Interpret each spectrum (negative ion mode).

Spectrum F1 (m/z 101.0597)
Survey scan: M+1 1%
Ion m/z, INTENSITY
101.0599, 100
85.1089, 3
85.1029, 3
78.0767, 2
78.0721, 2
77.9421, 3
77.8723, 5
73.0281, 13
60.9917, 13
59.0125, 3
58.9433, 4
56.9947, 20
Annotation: Losses from the precursor: C2H4 to 73.0281, C3H6 to 59.0125. It comes off at 12 s.

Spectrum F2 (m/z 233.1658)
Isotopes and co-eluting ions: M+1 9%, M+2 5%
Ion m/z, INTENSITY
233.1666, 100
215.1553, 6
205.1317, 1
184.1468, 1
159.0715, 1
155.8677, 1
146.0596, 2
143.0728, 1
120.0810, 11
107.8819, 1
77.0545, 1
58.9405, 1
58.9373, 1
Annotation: C14H21N2O-; most likely C14H22N2O as [M-H]-. No structure assigned. It comes off at 90 s.

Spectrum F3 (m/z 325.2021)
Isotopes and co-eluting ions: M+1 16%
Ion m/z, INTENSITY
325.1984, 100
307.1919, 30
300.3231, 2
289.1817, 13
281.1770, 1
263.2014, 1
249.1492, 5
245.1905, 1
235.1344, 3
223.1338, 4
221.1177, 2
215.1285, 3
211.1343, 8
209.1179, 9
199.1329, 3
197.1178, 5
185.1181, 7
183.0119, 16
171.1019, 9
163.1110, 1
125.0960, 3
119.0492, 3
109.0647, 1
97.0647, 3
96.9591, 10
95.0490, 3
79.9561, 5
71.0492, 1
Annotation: Losses from the precursor: H2O to 307.1919, 2 H2O to 289.1817. It comes off at 183 s.

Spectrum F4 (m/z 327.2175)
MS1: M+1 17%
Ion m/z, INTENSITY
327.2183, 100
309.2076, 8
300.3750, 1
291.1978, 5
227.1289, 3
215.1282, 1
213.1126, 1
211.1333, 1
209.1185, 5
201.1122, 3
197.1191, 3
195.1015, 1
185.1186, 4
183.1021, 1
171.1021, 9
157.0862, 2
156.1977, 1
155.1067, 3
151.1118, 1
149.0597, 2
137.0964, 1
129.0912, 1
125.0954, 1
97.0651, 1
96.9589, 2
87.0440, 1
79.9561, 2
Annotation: Ion formula probably C18H31O5-. The call may need more than this one scan. It comes off at 187 s.
Peak formulas, by exact mass: 97.0651 C6H9O-; 183.1021 C10H15O3-; 185.1186 C10H17O3-; 197.1191 C11H17O3-; 209.1185 C12H17O3-; 227.1289 C12H19O4-; 291.1978 C18H27O3-; 309.2076 C18H29O4-; 327.2183 precursor

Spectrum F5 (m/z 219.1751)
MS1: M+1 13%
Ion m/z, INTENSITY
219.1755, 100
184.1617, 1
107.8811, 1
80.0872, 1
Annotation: Ion formula probably C15H23O-. It comes off at 264 s.

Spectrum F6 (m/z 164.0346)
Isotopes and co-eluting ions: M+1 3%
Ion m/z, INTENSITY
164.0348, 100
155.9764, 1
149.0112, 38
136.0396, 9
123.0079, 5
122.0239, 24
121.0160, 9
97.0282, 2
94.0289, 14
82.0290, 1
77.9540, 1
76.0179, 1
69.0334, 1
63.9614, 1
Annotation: Losses from the precursor: CO to 136.0396, C2H2O to 122.0239. It comes off at 287 s.

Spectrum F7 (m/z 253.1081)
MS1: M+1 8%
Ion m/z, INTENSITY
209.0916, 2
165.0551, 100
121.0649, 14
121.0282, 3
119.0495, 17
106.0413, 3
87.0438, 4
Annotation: Ion formula probably C13H17O5-. It comes off at 324 s.
Peak formulas, by exact mass: 165.0551 C9H9O3-
Possible structures for C13H18O5 [M-H]- (probability): Hostmaniane, COC(=O)c1ccc(O)c(CC(O)C(C)(C)O)c1 (0.22); something else (0.78)

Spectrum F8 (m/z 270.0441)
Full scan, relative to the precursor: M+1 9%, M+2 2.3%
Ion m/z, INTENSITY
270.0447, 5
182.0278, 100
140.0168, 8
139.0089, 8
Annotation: Probably not a sample metabolite as such: iron adduct ion, FeC10H16NO4-. It comes off at 372 s.

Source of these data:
Organism: Homo sapiens
Mass spectrometer: Thermo Q Exactive HF hybrid Orbitrap
This injection: clinical group: not peanut allergic (tolerant); time: infancy; material: feces; chromatography: HILIC; SeQuant ZIC-pHILIC (150 x 2.1 mm,5um); allergic infant: Tolerant infant
Title: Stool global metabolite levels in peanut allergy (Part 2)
